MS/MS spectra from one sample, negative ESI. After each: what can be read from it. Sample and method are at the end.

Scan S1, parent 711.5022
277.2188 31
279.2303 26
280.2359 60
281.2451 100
Ion formula C40H72O8P-; adduct and structure open. A better scan would help confirm this. Much of the strong signal is not assigned to this ion. Retention time: 9.5 min. CE 30.

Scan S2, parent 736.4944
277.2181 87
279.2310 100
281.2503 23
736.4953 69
Ion formula C41H71NO8P-; adduct and structure open. A better scan would help confirm this. Retention time: 9.6 min. CE 30.

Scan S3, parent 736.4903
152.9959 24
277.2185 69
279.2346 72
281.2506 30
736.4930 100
Ion formula C41H71NO8P-; adduct and structure open. A better scan would help confirm this. Retention time: 9.7 min. CE 30.

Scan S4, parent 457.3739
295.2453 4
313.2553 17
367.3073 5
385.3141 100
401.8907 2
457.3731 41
Candidate ion formulas, none certain: C27H53O3S- 0.67. If right, neutral C27H54O3S, [M-H]-. Assuming C27H53O3S-: main product ions: 385.3141 C23H45O2S-, 313.2553 C19H37OS-, 295.2453 C19H35S-. Retention time: 9.7 min. CE 30.

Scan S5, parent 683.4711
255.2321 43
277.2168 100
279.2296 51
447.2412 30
C38H68O8P-; most likely C38H69O8P as [M-H]-. No structure assigned. Likely class: Glycerophospholipids. (p = 0.96). Retention time: 9.7 min. CE 30.
Peak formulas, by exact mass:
277.2168 C18H29O2-
255.2321 C16H31O2-
Possible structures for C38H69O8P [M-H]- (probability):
CCC=CCC=CCC=CCCCCCCCC(=O)OC(COC(=O)CCCCCCCCCCCCCCC)COP(=O)(O)OC (0.28)
CCC=CCC=CCC=CCCCCCCCC(=O)OCC(COP(=O)(O)OC)OC(=O)CCCCCCCCCCCCCCC (in silico) (0.04)
none of these (0.68)

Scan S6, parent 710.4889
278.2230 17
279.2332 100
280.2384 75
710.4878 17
[M-H]- of C40H71O8P; a weak lead is CCCC=CCC=CCCCCCCCC(=O)OCC(COP(=O)(O)OCC)OC(=O)CCCCCCCC=CCC=CCCCCCC or something close to it. Likely class: Glycerophospholipids. The selected precursor is its M+1 isotope peak. (p = 0.51). Retention time: 9.8 min. CE 30.

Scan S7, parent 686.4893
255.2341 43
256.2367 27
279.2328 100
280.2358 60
Ion formula C38H70O8P-; adduct and structure open. The selected precursor is its M+1 isotope peak. Retention time: 9.8 min. CE 30.

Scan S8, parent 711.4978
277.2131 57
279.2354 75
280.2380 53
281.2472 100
Ion formula C40H72O8P-; adduct and structure open. A better scan would help confirm this. Retention time: 9.8 min. CE 30.

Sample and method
Source: Ipomoea batatas
Acquired on: Shimadzu LCMS-9030
Study design: Leaf metabolite profiles of four sweet potato cultivars grown in a randomized block trial in South Africa were compared by untargeted LC-MS. The aim was to find biochemical differences between cultivars.
Material: leaves
Extract: 80% methanol
Method: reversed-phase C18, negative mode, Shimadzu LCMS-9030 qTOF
Strain: Bellevue
Dataset: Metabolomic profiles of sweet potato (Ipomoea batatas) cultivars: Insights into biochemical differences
